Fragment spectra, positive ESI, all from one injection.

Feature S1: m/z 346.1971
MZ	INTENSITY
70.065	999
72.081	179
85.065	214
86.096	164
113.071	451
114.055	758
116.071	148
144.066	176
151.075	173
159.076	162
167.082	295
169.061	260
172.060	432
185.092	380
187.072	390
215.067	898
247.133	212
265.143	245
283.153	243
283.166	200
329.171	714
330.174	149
Likely formula C15H27N3O6 ([M+H]+, ion C15H28N3O6+). Observed at 1.9 min.
Fragment ions: 70.065: C4H8N+; 72.081: C4H10N+; 85.065: C5H9O+; 86.096: C5H12N+; 113.071: C5H9N2O+; 114.055: C5H8NO2+; 116.071: C5H10NO2+; 144.066: C6H10NO3+; 151.075: C9H11O2+; 159.076: C6H11N2O3+; 167.082: C8H11N2O2+; 169.061: C7H9N2O3+; 172.060: C7H10NO4+; 185.092: C8H13N2O3+; 187.072: C7H11N2O4+; 215.067: C8H11N2O5+; 247.133: C13H17N3O2+•; 283.153: C13H21N3O4+•; 283.166: C14H23N2O4+ (CH5NO2 lost); 329.171: C15H25N2O6+ (NH3 lost)

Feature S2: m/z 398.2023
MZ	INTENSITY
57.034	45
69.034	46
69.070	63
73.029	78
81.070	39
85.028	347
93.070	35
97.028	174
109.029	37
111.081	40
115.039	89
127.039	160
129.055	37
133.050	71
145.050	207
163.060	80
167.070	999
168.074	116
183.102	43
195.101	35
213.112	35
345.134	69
Best ion formula, uncertain: C16H32NO10+. Another ion of the same compound would help confirm this. Observed at 1.9 min.
Fragment ions: 57.034: C3H5O+; 69.034: C4H5O+; 69.070: C5H9+; 73.029: C3H5O2+; 85.028: C4H5O2+; 97.028: C5H5O2+; 111.081: C7H11O+; 115.039: C5H7O3+; 127.039: C6H7O3+; 133.050: C5H9O4+; 145.050: C6H9O4+; 163.060: C6H11O5+; 167.070: C9H11O3+; 183.102: C10H15O3+

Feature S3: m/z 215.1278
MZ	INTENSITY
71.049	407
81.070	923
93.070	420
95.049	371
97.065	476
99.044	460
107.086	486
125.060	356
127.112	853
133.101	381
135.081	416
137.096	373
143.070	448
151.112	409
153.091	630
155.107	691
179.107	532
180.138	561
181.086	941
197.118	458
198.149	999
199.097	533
Neutral losses: H2O to 197.118, 2 H2O to 179.107, C2H4O2 to 155.107, CH2O2 + H2O to 151.112. By mass alone: 155.107 C9H15O2+, 151.112 C10H15O+, 143.070 C7H11O3+, 137.096 C9H13O+, 127.112 C8H15O+, 125.060 C7H9O2+, 107.086 C8H11+, 99.044 C5H7O2+, 97.065 C6H9O+, 95.049 C6H7O+, 93.070 C7H9+, 81.070 C6H9+, 71.049 C4H7O+. Formula: undetermined. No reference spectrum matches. Observed at 2.1 min.

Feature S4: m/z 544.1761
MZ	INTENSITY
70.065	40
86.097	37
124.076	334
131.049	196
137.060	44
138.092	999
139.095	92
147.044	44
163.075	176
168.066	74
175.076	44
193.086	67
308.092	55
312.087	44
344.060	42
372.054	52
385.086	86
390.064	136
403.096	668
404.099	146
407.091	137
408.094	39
By mass alone: 168.066 C8H10NO3+, 138.092 C8H12NO+, 124.076 C7H10NO+. Formula: undetermined. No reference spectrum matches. Observed at 2.6 min.

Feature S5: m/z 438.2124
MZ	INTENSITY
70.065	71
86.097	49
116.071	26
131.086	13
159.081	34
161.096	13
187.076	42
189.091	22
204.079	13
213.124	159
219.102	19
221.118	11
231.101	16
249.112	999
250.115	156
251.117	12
[M+NH4]+ of C22H28O8, probably Lyoniresinol, COc1cc(C2c3c(cc(OC)c(O)c3OC)CC(CO)C2CO)cc(OC)c1O. Observed at 2.8 min.
Fragment ions: 187.076: C12H11O2+; 249.112: C14H17O4+
Ranked candidates for C22H28O8 [M+NH4]+: Lyoniresinol, COc1cc(C2c3c(cc(OC)c(O)c3OC)CC(CO)C2CO)cc(OC)c1O, p=76%; COc1cc(C2c3c(cc(OC)c(OC)c3O)CC(CO)C2CO)cc(OC)c1O, p=5%; other, p=19%

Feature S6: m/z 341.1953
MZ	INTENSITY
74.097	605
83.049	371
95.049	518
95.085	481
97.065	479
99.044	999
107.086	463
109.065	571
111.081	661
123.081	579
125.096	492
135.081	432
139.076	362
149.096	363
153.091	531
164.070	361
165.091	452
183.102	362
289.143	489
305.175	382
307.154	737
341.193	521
Neutral losses: 2 H2O to 305.175. By mass alone: 149.096 C10H13O+, 139.076 C8H11O2+, 135.081 C9H11O+, 125.096 C8H13O+, 123.081 C8H11O+, 111.081 C7H11O+, 109.065 C7H9O+, 107.086 C8H11+, 99.044 C5H7O2+, 97.065 C6H9O+, 95.085 C7H11+, 95.049 C6H7O+, 83.049 C5H7O+, 74.097 C4H12N+. Formula: undetermined. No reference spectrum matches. Observed at 3.1 min.

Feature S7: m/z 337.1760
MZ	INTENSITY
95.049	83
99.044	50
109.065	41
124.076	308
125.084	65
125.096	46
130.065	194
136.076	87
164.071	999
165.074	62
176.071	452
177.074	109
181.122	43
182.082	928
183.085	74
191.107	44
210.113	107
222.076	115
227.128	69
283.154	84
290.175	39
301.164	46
Best ion formula, uncertain: C17H25N2O5+. A better scan would help confirm this. Observed at 3.1 min.
Fragment ions: 95.049: C6H7O+; 99.044: C5H7O2+; 109.065: C7H9O+; 124.076: C7H10NO+; 125.096: C8H13O+; 130.065: C9H8N+; 136.076: C8H10NO+; 164.071: C9H10NO2+; 176.071: C10H10NO2+; 181.122: C11H17O2+; 182.082: C9H12NO3+; 191.107: C12H15O2+; 210.113: C11H16NO3+; 222.076: C11H12NO4+; 227.128: C12H19O4+; 283.154: C15H23O5+ (C2H2N2 lost)

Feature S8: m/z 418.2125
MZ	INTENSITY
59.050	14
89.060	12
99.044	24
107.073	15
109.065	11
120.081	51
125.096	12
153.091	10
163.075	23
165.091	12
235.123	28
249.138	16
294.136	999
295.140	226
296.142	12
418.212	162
By mass alone: 120.081 C8H10N+. Ranked ion formulas (unconfirmed): C25H28N3O3+ 0.82. The first would be C25H27N3O3 as [M+H]+. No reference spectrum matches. Observed at 3.3 min.

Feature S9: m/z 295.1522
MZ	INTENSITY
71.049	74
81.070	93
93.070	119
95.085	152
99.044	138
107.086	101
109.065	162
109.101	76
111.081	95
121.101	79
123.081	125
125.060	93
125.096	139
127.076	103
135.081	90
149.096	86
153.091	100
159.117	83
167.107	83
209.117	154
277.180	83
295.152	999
Best ion formula, uncertain: C14H24NaO5+. Another ion of the same compound would help confirm this. Observed at 3.3 min.
Fragment ions: 71.049: C4H7O+; 81.070: C6H9+; 93.070: C7H9+; 95.085: C7H11+; 99.044: C5H7O2+; 107.086: C8H11+; 109.065: C7H9O+; 109.101: C8H13+; 111.081: C7H11O+; 121.101: C9H13+; 123.081: C8H11O+; 125.060: C7H9O2+; 125.096: C8H13O+; 127.076: C7H11O2+; 135.081: C9H11O+; 149.096: C10H13O+; 153.091: C9H13O2+; 159.117: C12H15+; 167.107: C10H15O2+; 209.117: C12H17O3+ (C2H7NaO2 lost); 295.152: C14H24NaO5+ (precursor)

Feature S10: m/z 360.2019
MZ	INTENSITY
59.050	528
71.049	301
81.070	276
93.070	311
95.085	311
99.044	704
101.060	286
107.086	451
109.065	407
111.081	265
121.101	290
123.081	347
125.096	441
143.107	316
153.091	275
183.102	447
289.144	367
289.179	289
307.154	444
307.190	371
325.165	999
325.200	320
Best ion formula, uncertain: C17H30NO7+. This spectrum alone may not be enough to confirm it. Observed at 3.4 min.
Fragment ions: 59.050: C3H7O+; 71.049: C4H7O+; 81.070: C6H9+; 93.070: C7H9+; 95.085: C7H11+; 99.044: C5H7O2+; 101.060: C5H9O2+; 107.086: C8H11+; 109.065: C7H9O+; 111.081: C7H11O+; 121.101: C9H13+; 123.081: C8H11O+; 125.096: C8H13O+; 143.107: C8H15O2+; 153.091: C9H13O2+; 183.102: C10H15O3+; 289.144: C17H21O4+ (H9NO3 lost); 307.154: C17H23O5+ (2 H2O + NH3 lost); 325.165: C17H25O6+ (H2O + NH3 lost)

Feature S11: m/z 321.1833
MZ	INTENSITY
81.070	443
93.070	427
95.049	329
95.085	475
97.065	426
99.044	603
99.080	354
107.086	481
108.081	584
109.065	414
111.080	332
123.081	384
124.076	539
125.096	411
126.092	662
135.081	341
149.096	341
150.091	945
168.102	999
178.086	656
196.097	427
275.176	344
Ranked ion formulas (unconfirmed): C14H29N2O4S+ 0.70. The first would be C14H28N2O4S as [M+H]+. Under C14H29N2O4S+: fragments: 168.102 C9H14NO2+, 150.091 C9H12NO+, 149.096 C10H13O+, 135.081 C9H11O+, 126.092 C7H12NO+, 125.096 C8H13O+, 124.076 C7H10NO+, 123.081 C8H11O+, 111.080 C7H11O+, 109.065 C7H9O+, 108.081 C7H10N+, 107.086 C8H11+, 99.080 C6H11O+, 99.044 C5H7O2+, 97.065 C6H9O+, 95.085 C7H11+, 95.049 C6H7O+, 93.070 C7H9+, 81.070 C6H9+. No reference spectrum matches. Observed at 3.4 min.

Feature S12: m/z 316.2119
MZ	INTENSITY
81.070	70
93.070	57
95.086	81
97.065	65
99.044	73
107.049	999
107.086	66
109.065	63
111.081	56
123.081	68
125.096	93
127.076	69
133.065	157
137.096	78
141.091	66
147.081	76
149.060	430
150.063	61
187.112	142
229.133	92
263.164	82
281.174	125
Best ion formula, uncertain: C16H30NO5+. Observed at 3.4 min.
Fragment ions: 81.070: C6H9+; 93.070: C7H9+; 95.086: C7H11+; 97.065: C6H9O+; 99.044: C5H7O2+; 107.049: C7H7O+; 107.086: C8H11+; 109.065: C7H9O+; 111.081: C7H11O+; 123.081: C8H11O+; 125.096: C8H13O+; 127.076: C7H11O2+; 133.065: C9H9O+; 137.096: C9H13O+; 141.091: C8H13O2+; 147.081: C10H11O+; 149.060: C9H9O2+; 187.112: C13H15O+; 263.164: C16H23O3+ (2 H2O + NH3 lost); 281.174: C16H25O4+ (H2O + NH3 lost)

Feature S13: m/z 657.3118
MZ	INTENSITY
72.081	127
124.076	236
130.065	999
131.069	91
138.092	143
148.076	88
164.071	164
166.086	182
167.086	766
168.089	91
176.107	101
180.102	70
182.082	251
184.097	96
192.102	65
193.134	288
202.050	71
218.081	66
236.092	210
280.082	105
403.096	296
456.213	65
By mass alone: 166.086 C9H12NO2+, 138.092 C8H12NO+, 130.065 C9H8N+, 124.076 C7H10NO+, 72.081 C4H10N+. Formula: undetermined. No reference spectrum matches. Observed at 3.4 min.

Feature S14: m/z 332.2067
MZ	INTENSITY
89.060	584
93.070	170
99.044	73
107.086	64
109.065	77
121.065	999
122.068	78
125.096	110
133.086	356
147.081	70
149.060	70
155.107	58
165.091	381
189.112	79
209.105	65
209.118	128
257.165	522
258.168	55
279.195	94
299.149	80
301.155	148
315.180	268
[M+NH4]+ of C16H26O6, probably 2-[2-[2-[2-(2-phenoxyethoxy)ethoxy]ethoxy]ethoxy]ethanol, OCCOCCOCCOCCOCCOc1ccccc1. Observed at 3.5 min.
Fragment ions: 89.060: C4H9O2+ (*CCOCCO); 93.070: C7H9+; 99.044: C5H7O2+; 107.086: C8H11+; 109.065: C7H9O+ (*COc1ccccc1); 121.065: C8H9O+ (*CCOc1ccccc1); 125.096: C8H13O+; 133.086: C6H13O3+ (*CCOCCOCCO); 147.081: C10H11O+; 149.060: C9H9O2+; 155.107: C9H15O2+; 165.091: C10H13O2+ (*CCOCCOc1ccccc1); 189.112: C9H17O4+; 315.180: C16H27O6+ (NH3 lost)
Ranked candidates for C16H26O6 [M+NH4]+: 2-[2-[2-[2-(2-phenoxyethoxy)ethoxy]ethoxy]ethoxy]ethanol, OCCOCCOCCOCCOCCOc1ccccc1, p=71%; other, p=29%

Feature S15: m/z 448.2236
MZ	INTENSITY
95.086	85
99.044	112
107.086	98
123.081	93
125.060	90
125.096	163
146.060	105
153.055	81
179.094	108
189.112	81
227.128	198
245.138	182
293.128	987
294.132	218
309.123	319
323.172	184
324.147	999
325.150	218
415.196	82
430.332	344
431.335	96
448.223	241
By mass alone: 153.055 C8H9O3+, 125.096 C8H13O+, 125.060 C7H9O2+, 123.081 C8H11O+, 107.086 C8H11+, 99.044 C5H7O2+, 95.086 C7H11+. Formula: undetermined. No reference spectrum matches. Observed at 3.5 min.

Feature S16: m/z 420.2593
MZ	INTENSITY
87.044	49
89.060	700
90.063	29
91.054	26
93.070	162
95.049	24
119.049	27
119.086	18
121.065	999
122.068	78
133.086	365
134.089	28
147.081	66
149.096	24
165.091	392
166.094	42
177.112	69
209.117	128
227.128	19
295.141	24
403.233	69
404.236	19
[M+NH4]+ of C20H34O8, probably OCCOCCOCCOCCOCCOCCOCCOc1ccccc1. Observed at 3.6 min.
Fragment ions: 87.044: C4H7O2+; 89.060: C4H9O2+ (*CCOCCO); 93.070: C7H9+; 121.065: C8H9O+ (*CCOc1ccccc1); 133.086: C6H13O3+ (*CCOCCOCCO); 147.081: C10H11O+; 165.091: C10H13O2+ (*CCOCCOc1ccccc1); 177.112: C8H17O4+ (*CCOCCOCCOCCO); 209.117: C12H17O3+ (*CCOCCOCCOc1ccccc1); 403.233: C20H35O8+ (NH3 lost)
Ranked candidates for C20H34O8 [M+NH4]+: OCCOCCOCCOCCOCCOCCOCCOc1ccccc1, p=78%; other, p=22%

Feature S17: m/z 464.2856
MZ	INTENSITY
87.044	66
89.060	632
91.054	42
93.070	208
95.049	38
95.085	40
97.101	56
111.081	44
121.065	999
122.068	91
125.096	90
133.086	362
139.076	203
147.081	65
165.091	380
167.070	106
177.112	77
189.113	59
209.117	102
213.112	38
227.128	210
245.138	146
[M+NH4]+ of C22H38O9; best candidate, uncertain: OCCOCCOCCOCCOCCOCCOCCOCCOc1ccccc1. Likely class: Phenol ethers. Observed at 3.6 min.
Fragment ions: 87.044: C4H7O2+; 89.060: C4H9O2+; 91.054: C7H7+; 93.070: C7H9+; 97.101: C7H13+; 111.081: C7H11O+; 121.065: C8H9O+; 125.096: C8H13O+; 133.086: C6H13O3+; 139.076: C8H11O2+; 147.081: C10H11O+; 165.091: C10H13O2+; 167.070: C9H11O3+; 177.112: C8H17O4+; 189.113: C9H17O4+; 209.117: C12H17O3+; 227.128: C12H19O4+; 245.138: C12H21O5+
Ranked candidates for C22H38O9 [M+NH4]+: OCCOCCOCCOCCOCCOCCOCCOCCOc1ccccc1, p=64%; other, p=36%

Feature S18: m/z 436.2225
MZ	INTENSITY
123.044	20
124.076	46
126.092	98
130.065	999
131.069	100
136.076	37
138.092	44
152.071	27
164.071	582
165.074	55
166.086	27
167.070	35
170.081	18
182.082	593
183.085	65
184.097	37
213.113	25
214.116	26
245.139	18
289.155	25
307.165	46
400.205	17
Best ion formula, uncertain: C25H30N3O4+. Observed at 3.6 min.
Fragment ions: 124.076: C7H10NO+; 126.092: C7H12NO+; 130.065: C9H8N+; 138.092: C8H12NO+; 164.071: C9H10NO2+; 182.082: C9H12NO3+; 307.165: C16H23N2O4+

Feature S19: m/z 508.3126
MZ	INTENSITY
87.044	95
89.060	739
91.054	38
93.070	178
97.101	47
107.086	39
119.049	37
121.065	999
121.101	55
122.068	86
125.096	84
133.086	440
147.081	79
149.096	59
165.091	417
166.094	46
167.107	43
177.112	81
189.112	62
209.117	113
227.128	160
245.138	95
[M+NH4]+ of C24H42O10, probably OCCOCCOCCOCCOCCOCCOCCOCCOCCOc1ccccc1. Likely class: Phenol ethers. Observed at 3.7 min.
Fragment ions: 87.044: C4H7O2+; 89.060: C4H9O2+ (*CCOCCO); 93.070: C7H9+; 97.101: C7H13+; 121.065: C8H9O+ (*CCOc1ccccc1); 121.101: C9H13+; 125.096: C8H13O+; 133.086: C6H13O3+ (*CCOCCOCCO); 147.081: C10H11O+; 149.096: C10H13O+; 165.091: C10H13O2+ (*CCOCCOc1ccccc1); 167.107: C10H15O2+ (*CCOCCOc1ccccc1); 177.112: C8H17O4+ (*CCOCCOCCOCCO); 189.112: C9H17O4+; 209.117: C12H17O3+ (*CCOCCOCCOc1ccccc1); 227.128: C12H19O4+ (*OCCOCCOCCOc1ccccc1); 245.138: C12H21O5+
Ranked candidates for C24H42O10 [M+NH4]+: OCCOCCOCCOCCOCCOCCOCCOCCOCCOc1ccccc1, p=74%; other, p=26%

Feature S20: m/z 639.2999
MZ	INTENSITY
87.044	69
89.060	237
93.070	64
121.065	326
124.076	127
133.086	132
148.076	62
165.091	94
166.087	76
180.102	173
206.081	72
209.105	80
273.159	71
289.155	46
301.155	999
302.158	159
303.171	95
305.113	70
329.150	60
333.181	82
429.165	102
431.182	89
By mass alone: 166.087 C9H12NO2+, 133.086 C6H13O3+, 124.076 C7H10NO+, 121.065 C8H9O+, 93.070 C7H9+, 89.060 C4H9O2+, 87.044 C4H7O2+. Formula: undetermined. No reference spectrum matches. Observed at 3.7 min.

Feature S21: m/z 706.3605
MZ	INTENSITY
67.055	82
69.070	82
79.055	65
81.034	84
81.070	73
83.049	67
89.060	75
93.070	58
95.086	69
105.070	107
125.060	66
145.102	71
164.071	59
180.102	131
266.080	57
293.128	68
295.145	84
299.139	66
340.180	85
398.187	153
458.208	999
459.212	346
Best ion formula, uncertain: C41H48N5O6+. Observed at 3.7 min.
Fragment ions: 67.055: C5H7+; 69.070: C5H9+; 79.055: C6H7+; 81.034: C5H5O+; 81.070: C6H9+; 83.049: C5H7O+; 93.070: C7H9+; 95.086: C7H11+; 105.070: C8H9+; 125.060: C7H9O2+; 145.102: C11H13+; 164.071: C9H10NO2+; 180.102: C10H14NO2+; 295.145: C18H19N2O2+; 299.139: C17H19N2O3+; 398.187: C25H24N3O2+; 458.208: C27H28N3O4+

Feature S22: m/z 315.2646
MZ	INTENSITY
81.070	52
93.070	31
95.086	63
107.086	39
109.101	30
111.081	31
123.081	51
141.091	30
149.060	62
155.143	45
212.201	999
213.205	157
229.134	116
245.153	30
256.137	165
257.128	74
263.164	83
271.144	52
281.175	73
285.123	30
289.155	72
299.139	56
[M+H]+ of C17H34N2O3; best candidate, uncertain: 2-[3-(decanoylamino)propyl-dimethylazaniumyl]acetate, CCCCCCCCCC(=O)NCCC[N+](C)(C)CC(=O)[O-]. A better scan would help confirm this. Observed at 3.7 min.
Fragment ions: 81.070: C6H9+; 95.086: C7H11+; 123.081: C8H11O+; 149.060: C9H9O2+; 155.143: C10H19O+; 212.201: C13H26NO+
Ranked candidates for C17H34N2O3 [M+H]+: 2-[3-(decanoylamino)propyl-dimethylazaniumyl]acetate, CCCCCCCCCC(=O)NCCC[N+](C)(C)CC(=O)[O-], p=64%; other, p=36%

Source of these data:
Organism or sample type: Homo sapiens
Instrument: Q Exactive
Study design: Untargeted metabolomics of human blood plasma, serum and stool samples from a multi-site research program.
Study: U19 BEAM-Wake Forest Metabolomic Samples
